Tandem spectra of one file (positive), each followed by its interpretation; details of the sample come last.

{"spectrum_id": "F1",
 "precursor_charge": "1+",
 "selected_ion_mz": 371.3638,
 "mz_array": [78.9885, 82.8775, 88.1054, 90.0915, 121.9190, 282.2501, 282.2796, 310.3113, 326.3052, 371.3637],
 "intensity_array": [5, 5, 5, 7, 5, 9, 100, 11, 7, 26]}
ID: Tentative composition C22H47N2O2+. Retention time: 391 s.
Annotated peaks: 90.0915 C4H12NO+; 282.2796 C18H36NO+ loss of C4H11NO; 310.3113 C20H40NO+ loss of C2H7NO; 326.3052 C20H40NO2+ loss of C2H7N; 371.3637 precursor

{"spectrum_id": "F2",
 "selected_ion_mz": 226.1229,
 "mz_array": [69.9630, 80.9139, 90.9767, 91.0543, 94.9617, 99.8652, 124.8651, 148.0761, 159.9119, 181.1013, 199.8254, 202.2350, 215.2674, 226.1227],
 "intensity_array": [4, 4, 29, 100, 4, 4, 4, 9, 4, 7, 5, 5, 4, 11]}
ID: Tentative composition C15H16NO+. This scan alone may not settle the call. Retention time: 305 s.
Annotated peaks: 91.0543 C7H7+; 148.0761 C9H10NO+ loss of C6H6; 181.1013 C14H13+ loss of CH3NO; 226.1227 precursor

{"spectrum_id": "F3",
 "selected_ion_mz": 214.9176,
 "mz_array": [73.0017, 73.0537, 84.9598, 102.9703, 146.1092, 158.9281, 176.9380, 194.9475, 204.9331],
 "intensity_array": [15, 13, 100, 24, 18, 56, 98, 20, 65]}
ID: Likely inorganic or metal-containing ion. Retention time: 135 s.

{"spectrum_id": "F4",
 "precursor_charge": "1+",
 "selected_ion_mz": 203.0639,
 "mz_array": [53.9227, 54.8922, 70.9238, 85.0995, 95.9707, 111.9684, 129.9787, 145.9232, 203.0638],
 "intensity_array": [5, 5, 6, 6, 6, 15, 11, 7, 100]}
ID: Tentative composition C11H11N2S+. Retention time: 404 s.

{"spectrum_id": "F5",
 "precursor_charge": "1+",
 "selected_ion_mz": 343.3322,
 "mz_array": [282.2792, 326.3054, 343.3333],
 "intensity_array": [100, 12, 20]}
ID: Likely formula C20H42N2O2 ([M+H]+, ion C20H43N2O2+). Retention time: 372 s.
Chance of each structure for C20H42N2O2 [M+H]+: N-[2-(2-hydroxyethylamino)ethyl]hexadecanamide, CCCCCCCCCCCCCCCC(=O)NCCNCCO 30%; 2-(hexadecanoylamino)-N,N-dimethylethanamine oxide, CCCCCCCCCCCCCCCC(=O)NCC[N+](C)(C)[O-] 5%; N-(2-aminoethyl)-12-hydroxyoctadecanamide, CCCCCCC(O)CCCCCCCCCCC(=O)NCCN 4%; other 61%
Annotated peaks: 282.2792 C18H36NO+ loss of C2H7NO; 326.3054 C20H40NO2+ loss of NH3; 343.3333 precursor

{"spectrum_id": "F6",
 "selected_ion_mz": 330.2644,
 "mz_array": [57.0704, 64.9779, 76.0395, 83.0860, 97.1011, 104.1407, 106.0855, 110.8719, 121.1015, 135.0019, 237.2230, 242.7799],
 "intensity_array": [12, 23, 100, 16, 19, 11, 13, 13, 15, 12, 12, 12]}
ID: [M+H]+ of C18H35NO4; a weak lead is 3-hydroxyhexadecanoyl glycine, CCCCCCCCCCCCCC(O)CC(=O)NCC(=O)O or something close to it. Class: Carboxylic acids and derivatives. Retention time: 392 s.
Chance of each structure for C18H35NO4 [M+H]+: 3-hydroxyhexadecanoyl glycine, CCCCCCCCCCCCCC(O)CC(=O)NCC(=O)O 13%; other 87%
Annotated peaks: 57.0704 C4H9+; 76.0395 C2H6NO2+; 83.0860 C6H11+; 97.1011 C7H13+; 106.0855 C4H12NO2+; 121.1015 C9H13+

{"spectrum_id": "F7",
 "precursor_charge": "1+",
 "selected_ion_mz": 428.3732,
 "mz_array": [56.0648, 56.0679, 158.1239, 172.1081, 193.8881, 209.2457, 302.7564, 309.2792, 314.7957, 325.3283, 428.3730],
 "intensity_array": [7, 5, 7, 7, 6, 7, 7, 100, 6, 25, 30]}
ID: Tentative composition C25H50NO4+. Retention time: 418 s.
Annotated peaks: 309.2792 C20H37O2+; 428.3730 precursor

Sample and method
Source given for the study: environmental samples
Mass spectrometer: Q Exactive
Sample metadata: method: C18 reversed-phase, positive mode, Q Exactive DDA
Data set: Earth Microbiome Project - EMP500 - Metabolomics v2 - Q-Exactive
